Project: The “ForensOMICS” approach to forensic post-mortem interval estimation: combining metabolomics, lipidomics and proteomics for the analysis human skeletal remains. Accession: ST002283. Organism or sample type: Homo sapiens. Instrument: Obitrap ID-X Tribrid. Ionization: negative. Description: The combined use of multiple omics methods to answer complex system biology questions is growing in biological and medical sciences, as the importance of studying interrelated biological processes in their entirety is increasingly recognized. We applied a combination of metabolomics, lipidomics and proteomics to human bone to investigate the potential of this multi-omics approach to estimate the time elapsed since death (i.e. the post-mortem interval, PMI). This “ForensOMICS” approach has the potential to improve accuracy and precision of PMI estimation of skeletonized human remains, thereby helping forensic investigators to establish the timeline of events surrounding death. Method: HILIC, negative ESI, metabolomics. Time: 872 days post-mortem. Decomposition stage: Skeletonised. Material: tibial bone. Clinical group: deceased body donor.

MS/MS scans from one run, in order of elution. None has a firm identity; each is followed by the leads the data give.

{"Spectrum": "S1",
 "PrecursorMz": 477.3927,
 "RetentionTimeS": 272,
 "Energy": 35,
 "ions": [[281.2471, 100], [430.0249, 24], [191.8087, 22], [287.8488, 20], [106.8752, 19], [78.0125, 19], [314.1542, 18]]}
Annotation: Ion formula probably C30H53O4-. A better scan would help confirm this.

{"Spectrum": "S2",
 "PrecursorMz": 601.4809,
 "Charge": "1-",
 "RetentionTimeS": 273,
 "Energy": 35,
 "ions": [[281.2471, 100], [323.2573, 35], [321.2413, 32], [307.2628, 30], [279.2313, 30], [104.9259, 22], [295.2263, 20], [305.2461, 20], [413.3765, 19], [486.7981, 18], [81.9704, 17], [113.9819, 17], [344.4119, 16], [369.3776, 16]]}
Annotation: Ion C38H65O5-, likely [M-H]- of C38H66O5; structure open. A better scan would help confirm this. (p = 0.86).
Peak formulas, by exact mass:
m/z 413.3765 C29H49O-
m/z 323.2573 C20H35O3-
m/z 321.2413 C20H33O3-
m/z 307.2628 C20H35O2-
m/z 305.2461 C20H33O2-
m/z 295.2263 C18H31O3-
m/z 281.2471 C18H33O2-
m/z 279.2313 C18H31O2-

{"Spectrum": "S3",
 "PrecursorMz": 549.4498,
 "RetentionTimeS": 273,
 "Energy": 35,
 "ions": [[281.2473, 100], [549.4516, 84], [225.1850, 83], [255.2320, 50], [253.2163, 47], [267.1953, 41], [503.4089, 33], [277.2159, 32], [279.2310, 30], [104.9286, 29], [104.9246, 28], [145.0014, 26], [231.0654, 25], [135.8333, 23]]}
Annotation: Ion formula probably C34H61O5-. (p = 0.67).
Peak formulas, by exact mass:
m/z 549.4516 C34H61O5- precursor
m/z 503.4089 C32H55O4- (loss of C2H6O)
m/z 281.2473 C18H33O2-
m/z 279.2310 C18H31O2-
m/z 277.2159 C18H29O2-
m/z 267.1953 C16H27O3-
m/z 255.2320 C16H31O2-
m/z 253.2163 C16H29O2-
m/z 225.1850 C14H25O2-

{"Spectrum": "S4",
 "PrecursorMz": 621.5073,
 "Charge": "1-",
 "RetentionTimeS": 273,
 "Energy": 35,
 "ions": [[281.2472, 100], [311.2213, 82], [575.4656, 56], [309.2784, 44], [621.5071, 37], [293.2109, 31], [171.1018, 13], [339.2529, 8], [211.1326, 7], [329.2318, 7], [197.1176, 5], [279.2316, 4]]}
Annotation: Ion formula probably C38H69O6-. (p = 0.55).
Peak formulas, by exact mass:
m/z 621.5071 C38H69O6- precursor
m/z 575.4656 C36H63O5- (loss of C2H6O)
m/z 339.2529 C20H35O4-
m/z 329.2318 C18H33O5-
m/z 311.2213 C18H31O4-
m/z 309.2784 C20H37O2-
m/z 293.2109 C18H29O3-
m/z 281.2472 C18H33O2-
m/z 211.1326 C12H19O3-
m/z 197.1176 C11H17O3-
m/z 171.1018 C9H15O3-

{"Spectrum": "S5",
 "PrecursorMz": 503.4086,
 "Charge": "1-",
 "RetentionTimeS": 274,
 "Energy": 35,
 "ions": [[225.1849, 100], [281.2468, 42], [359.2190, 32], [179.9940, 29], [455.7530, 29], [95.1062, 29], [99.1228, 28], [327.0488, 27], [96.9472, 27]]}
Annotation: Ion formula probably C32H55O4-. A better scan would help confirm this. Much of the strong signal is not assigned to this ion.

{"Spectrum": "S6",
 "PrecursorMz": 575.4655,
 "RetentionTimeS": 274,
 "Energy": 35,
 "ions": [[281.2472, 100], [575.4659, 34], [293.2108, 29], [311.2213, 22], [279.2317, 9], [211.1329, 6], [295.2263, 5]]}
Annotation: Ion formula probably C36H63O5-. Likely class: Fatty Acyls. (p = 0.84).
Peak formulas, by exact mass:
m/z 575.4659 C36H63O5- precursor
m/z 311.2213 C18H31O4-
m/z 295.2263 C18H31O3-
m/z 293.2108 C18H29O3-
m/z 281.2472 C18H33O2-
m/z 279.2317 C18H31O2-
m/z 211.1329 C12H19O3-

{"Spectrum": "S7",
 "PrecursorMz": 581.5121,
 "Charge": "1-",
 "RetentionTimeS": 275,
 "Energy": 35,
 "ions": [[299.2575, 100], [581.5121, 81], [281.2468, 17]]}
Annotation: Ion formula probably C36H69O5-. Likely class: Fatty Acyls. (p = 0.65).
Peak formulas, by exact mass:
m/z 581.5121 C36H69O5- precursor
m/z 299.2575 C18H35O3-
m/z 281.2468 C18H33O2-

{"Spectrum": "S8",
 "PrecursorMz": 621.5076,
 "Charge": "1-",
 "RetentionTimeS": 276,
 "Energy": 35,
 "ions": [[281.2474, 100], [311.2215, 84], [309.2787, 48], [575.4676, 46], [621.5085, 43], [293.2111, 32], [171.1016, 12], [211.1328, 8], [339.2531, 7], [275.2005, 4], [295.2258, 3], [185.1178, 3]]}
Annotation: Ion formula probably C38H69O6-. (p = 0.55).
Peak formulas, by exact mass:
m/z 621.5085 C38H69O6- precursor
m/z 575.4676 C36H63O5- (loss of C2H6O)
m/z 339.2531 C20H35O4-
m/z 311.2215 C18H31O4-
m/z 309.2787 C20H37O2-
m/z 293.2111 C18H29O3-
m/z 281.2474 C18H33O2-
m/z 211.1328 C12H19O3-
m/z 171.1016 C9H15O3-
